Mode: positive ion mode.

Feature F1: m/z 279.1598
m/z 149.0239: 100.0 "C8H5O3+"
Result: Likely formula C16H22O4 ([M+H]+, ion C16H23O4+). Class: Benzene and substituted derivatives. Elutes at 31.3 min.
Candidates for C16H22O4 [M+H]+, with the chance of each: Dibutyl phthalate, CCCCOC(=O)c1ccccc1C(=O)OCCCC (34%); Diisobutyl phthalate, CC(C)COC(=O)c1ccccc1C(=O)OCC(C)C (6%); Octyl hydrogen phthalate, CCCCCCCCOC(=O)c1ccccc1C(=O)O (6%); none of these (54%)

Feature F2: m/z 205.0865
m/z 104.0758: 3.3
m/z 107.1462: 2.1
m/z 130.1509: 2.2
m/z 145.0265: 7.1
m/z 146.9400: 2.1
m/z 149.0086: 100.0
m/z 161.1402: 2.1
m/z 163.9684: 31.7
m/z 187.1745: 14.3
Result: Tentative composition C12H13O3+. A better scan would help confirm this. Some main peaks are unassigned, so the spectrum may be mixed. Elutes at 31.4 min.

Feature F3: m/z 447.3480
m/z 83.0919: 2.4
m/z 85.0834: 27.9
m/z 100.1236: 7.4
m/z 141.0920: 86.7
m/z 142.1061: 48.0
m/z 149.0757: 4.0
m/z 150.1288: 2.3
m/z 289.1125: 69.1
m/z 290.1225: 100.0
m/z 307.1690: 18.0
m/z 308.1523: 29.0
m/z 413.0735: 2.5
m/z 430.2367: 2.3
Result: Tentative composition C28H47O4+. Some main peaks are unassigned, so the spectrum may be mixed. Elutes at 31.5 min.

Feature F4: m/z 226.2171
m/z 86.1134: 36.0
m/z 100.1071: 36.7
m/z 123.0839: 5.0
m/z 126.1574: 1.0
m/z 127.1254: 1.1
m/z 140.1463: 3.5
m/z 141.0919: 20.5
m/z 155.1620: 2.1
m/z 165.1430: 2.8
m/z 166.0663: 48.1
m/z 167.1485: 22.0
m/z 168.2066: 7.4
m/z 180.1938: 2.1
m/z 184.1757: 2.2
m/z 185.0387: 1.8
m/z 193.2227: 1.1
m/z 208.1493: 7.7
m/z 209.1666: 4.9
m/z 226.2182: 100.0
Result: Tentative composition C14H28NO+. A better scan would help confirm this. Some main peaks are unassigned, so the spectrum may be mixed. Elutes at 31.6 min.

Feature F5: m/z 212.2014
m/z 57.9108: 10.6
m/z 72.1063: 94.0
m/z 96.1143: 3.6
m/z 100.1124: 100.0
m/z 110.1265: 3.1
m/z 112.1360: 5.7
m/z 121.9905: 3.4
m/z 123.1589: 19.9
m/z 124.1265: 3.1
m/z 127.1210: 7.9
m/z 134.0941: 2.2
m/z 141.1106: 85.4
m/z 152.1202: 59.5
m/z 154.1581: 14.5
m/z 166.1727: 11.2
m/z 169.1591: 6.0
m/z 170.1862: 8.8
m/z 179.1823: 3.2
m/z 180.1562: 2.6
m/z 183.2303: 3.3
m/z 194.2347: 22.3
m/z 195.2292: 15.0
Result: Tentative composition C13H26NO+. Elutes at 31.6 min.

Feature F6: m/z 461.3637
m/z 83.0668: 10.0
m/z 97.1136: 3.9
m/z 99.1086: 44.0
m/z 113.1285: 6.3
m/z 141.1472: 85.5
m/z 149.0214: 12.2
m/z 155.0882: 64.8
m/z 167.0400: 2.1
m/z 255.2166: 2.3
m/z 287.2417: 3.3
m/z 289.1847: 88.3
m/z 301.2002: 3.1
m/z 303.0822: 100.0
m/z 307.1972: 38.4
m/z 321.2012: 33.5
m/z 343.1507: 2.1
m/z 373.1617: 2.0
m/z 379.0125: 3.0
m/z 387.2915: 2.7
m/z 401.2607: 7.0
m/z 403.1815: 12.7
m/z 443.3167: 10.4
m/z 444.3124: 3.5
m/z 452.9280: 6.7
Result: Tentative composition C29H49O4+. This ion alone may not settle the call. Some main peaks are unassigned, so the spectrum may be mixed. Elutes at 31.7 min.

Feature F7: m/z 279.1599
m/z 149.0239: 100.0 "C8H5O3+"
m/z 279.1564: 2.5
Result: Likely formula C16H22O4 ([M+H]+, ion C16H23O4+). Class: Benzene and substituted derivatives. Elutes at 31.7 min.
Candidates for C16H22O4 [M+H]+, with the chance of each: Dibutyl phthalate, CCCCOC(=O)c1ccccc1C(=O)OCCCC (27%); Octyl hydrogen phthalate, CCCCCCCCOC(=O)c1ccccc1C(=O)O (6%); Diisobutyl phthalate, CC(C)COC(=O)c1ccccc1C(=O)OCC(C)C (5%); none of these (62%)

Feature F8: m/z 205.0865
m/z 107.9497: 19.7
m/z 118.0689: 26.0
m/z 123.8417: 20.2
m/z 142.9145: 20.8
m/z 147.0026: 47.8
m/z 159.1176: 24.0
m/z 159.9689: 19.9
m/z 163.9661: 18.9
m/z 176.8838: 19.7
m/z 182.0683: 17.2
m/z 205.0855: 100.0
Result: Tentative composition C12H13O3+. A better scan would help confirm this. Elutes at 31.7 min.

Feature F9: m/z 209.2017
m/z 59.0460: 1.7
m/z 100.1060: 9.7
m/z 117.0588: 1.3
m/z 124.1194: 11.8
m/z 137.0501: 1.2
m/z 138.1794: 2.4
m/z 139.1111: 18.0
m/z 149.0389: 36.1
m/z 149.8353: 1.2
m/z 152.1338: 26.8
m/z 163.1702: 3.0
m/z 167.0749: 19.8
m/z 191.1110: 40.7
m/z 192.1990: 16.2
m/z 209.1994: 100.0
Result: Tentative composition C13H25N2+. A better scan would help confirm this. Elutes at 31.8 min.

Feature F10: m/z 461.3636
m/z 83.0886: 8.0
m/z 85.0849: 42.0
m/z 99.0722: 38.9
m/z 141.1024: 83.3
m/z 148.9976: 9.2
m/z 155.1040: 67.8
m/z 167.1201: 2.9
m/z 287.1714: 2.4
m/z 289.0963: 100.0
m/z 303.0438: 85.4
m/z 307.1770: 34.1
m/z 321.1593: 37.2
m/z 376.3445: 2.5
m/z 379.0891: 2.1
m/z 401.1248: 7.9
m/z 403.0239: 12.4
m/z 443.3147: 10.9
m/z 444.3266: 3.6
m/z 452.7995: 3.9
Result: Tentative composition C29H49O4+. This ion alone may not settle the call. Some main peaks are unassigned, so the spectrum may be mixed. Elutes at 32.1 min.

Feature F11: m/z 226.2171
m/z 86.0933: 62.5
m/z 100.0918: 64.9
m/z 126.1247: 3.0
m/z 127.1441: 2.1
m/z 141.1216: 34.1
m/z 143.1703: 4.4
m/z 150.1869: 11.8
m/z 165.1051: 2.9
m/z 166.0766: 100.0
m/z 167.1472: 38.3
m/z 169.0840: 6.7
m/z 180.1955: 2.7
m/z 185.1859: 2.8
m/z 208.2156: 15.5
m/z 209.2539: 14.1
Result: Tentative composition C14H28NO+. A better scan would help confirm this. Some main peaks are unassigned, so the spectrum may be mixed. Elutes at 32.3 min.

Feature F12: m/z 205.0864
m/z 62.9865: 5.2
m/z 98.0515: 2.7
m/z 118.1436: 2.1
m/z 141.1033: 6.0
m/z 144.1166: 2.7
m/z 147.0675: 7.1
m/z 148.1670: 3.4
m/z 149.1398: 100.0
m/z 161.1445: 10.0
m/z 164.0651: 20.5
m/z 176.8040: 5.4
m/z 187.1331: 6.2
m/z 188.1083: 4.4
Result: The ion is C12H13O3+. A better scan would help confirm this. Some main peaks are unassigned, so the spectrum may be mixed. Elutes at 32.3 min.

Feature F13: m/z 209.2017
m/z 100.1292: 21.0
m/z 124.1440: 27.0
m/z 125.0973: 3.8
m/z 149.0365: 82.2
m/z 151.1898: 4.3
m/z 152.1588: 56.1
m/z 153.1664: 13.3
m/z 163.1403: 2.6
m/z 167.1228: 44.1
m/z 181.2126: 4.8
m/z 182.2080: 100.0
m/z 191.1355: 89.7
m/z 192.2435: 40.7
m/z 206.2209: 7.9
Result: Tentative composition C13H25N2+. A better scan would help confirm this. Elutes at 32.4 min.

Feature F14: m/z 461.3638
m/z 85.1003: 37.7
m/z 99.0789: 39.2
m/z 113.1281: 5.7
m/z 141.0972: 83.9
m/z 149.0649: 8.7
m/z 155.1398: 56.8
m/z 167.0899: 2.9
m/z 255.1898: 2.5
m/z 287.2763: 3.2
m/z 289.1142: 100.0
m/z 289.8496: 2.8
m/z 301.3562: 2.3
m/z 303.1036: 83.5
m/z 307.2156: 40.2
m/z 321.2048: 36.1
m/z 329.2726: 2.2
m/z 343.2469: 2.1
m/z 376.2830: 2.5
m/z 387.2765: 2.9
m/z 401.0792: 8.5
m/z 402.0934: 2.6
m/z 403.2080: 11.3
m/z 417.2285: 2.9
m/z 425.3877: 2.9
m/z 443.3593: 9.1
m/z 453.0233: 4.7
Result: Tentative composition C29H49O4+. A better scan would help confirm this. Some main peaks are unassigned, so the spectrum may be mixed. Elutes at 32.6 min.

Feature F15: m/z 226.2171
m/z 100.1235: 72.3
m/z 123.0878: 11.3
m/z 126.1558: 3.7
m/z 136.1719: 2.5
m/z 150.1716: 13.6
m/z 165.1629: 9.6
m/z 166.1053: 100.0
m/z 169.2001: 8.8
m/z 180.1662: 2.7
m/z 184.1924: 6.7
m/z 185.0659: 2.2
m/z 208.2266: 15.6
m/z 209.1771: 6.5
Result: Tentative composition C14H28NO+. A better scan would help confirm this. Elutes at 32.7 min.

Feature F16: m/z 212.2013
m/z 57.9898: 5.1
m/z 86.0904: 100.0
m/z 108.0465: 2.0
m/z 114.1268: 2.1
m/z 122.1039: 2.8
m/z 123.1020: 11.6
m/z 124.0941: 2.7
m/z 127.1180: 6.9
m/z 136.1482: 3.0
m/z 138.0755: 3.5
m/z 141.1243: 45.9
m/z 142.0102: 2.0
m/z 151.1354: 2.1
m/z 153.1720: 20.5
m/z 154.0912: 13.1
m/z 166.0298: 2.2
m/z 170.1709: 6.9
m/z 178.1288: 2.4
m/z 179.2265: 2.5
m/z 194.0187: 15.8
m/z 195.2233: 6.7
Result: Tentative composition C13H26NO+. A better scan would help confirm this. Some main peaks are unassigned, so the spectrum may be mixed. Elutes at 32.7 min.

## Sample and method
Species: Homo sapiens
Mass spectrometer: LTQ Velos ETD
Method: LC-MS/MS lipidomics, positive mode
Material: cerebrospinal fluid
Clinical group: reference population, no known metabolic disease
Study: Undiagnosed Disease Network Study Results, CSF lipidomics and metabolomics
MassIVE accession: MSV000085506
